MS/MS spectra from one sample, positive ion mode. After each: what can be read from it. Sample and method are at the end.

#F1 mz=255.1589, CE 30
74.0372 51
109.1012 97 C8H13+
111.0444 100 C6H7O2+
123.0797 66 C8H11O+
167.1064 64 C10H15O2+
169.8422 51
179.1069 59 C11H15O2+
219.1019 51
What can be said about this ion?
Ion formula probably C14H23O4+. The spectrum may be mixed. Observed at 25 s.

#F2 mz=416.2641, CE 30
59.0602 41
88.1121 100 C5H14N+
123.0804 43 C8H11O+
342.2370 33
What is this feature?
Ion formula probably C21H38NO7+. This ion alone may not settle the call. The spectrum may be mixed. Observed at 25 s.

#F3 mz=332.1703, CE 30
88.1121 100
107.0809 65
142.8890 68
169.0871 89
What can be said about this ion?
Ion formula probably C15H26NO7+. This scan alone may not settle the call. The spectrum may be mixed. Observed at 26 s.

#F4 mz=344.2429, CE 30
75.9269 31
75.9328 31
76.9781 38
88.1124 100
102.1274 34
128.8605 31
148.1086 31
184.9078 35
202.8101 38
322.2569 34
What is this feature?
Ion formula probably C18H34NO5+. Some main peaks are unassigned, so the spectrum may be mixed. The spectrum may be mixed. Observed at 26 s.

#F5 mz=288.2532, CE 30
88.0758 32 C4H10NO+
99.0441 36 C5H7O2+
106.0859 100 C4H12NO2+
220.8652 19
227.1999 46 C14H27O2+
Annotation?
Likely Lauryl diethanolamide, CCCCCCCCCCCC(=O)N(CCO)CCO or a close isomer (C16H33NO3, [M+H]+). The spectrum may be mixed. Observed at 26 s.
Structure candidates for C16H33NO3 [M+H]+, most likely first: Lauryl diethanolamide, CCCCCCCCCCCC(=O)N(CCO)CCO: 0.49 | something else: 0.51

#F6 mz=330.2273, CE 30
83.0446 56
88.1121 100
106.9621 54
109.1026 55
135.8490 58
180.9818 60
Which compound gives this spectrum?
Ion formula probably C17H32NO5+. Some main peaks are unassigned, so the spectrum may be mixed. The spectrum may be mixed. Observed at 26 s.

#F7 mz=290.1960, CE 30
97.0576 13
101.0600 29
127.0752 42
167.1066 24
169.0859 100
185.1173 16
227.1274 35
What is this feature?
Ion C14H28NO5+, likely [M+NH4]+ of C14H24O5; structure open. Some main peaks are unassigned, so the spectrum may be mixed. The spectrum may be mixed. Observed at 26 s.

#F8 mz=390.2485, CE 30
88.1120 100 C5H14N+
97.0644 34 C6H9O+
99.0440 44 C5H7O2+
103.0606 32
169.0868 49
274.1873 32
Which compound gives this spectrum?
Ion formula probably C19H36NO7+. This scan alone may not settle the call. Observed at 27 s.

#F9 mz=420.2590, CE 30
62.0945 63
97.0646 100 C6H9O+
99.0437 83 C5H7O2+
391.9040 65
Annotation?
Ion formula probably C20H38NO8+. Observed at 27 s.

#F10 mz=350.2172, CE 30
53.0629 87
101.0596 100 C5H9O2+
186.1007 98
293.1819 98
What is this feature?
The ion is C16H32NO7+. This scan alone may not settle the call. Observed at 27 s.

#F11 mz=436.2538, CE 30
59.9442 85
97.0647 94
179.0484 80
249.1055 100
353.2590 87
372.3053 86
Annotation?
The ion is C20H38NO9+. This scan alone may not settle the call. Observed at 27 s.

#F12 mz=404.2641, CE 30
62.9989 30
88.1119 100 C5H14N+
99.0440 60 C5H7O2+
143.9713 36
169.0868 49
389.4730 35
What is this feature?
Ion formula probably C20H38NO7+. This scan alone may not settle the call. Observed at 27 s.

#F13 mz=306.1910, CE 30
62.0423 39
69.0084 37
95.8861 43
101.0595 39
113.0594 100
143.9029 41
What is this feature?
The ion is C14H28NO6+. This scan alone may not settle the call. Some main peaks are unassigned, so the spectrum may be mixed. Observed at 27 s.

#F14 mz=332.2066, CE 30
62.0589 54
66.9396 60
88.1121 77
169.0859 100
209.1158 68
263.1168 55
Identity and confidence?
Ion formula probably C16H30NO6+. This scan alone may not settle the call. Observed at 27 s.

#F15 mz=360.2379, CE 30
64.8916 34
88.1122 100 C5H14N+
99.0438 37 C5H7O2+
123.0807 53 C8H11O+
127.0756 33 C7H11O2+
187.8801 33
335.0843 29
Annotation?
Ion formula probably C18H34NO6+. The spectrum may be mixed. Observed at 27 s.

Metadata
Species: Caenorhabditis elegans
Mass spectrometer: Thermo Orbitrap ID-X Tribrid
Method: positive mode lipidomics, C18
Medium: NGM plates with OP50, 51 mM NaCl
Material: whole worms (day 1 adults)
Time: day 1 adult
Genotype: wild type
Run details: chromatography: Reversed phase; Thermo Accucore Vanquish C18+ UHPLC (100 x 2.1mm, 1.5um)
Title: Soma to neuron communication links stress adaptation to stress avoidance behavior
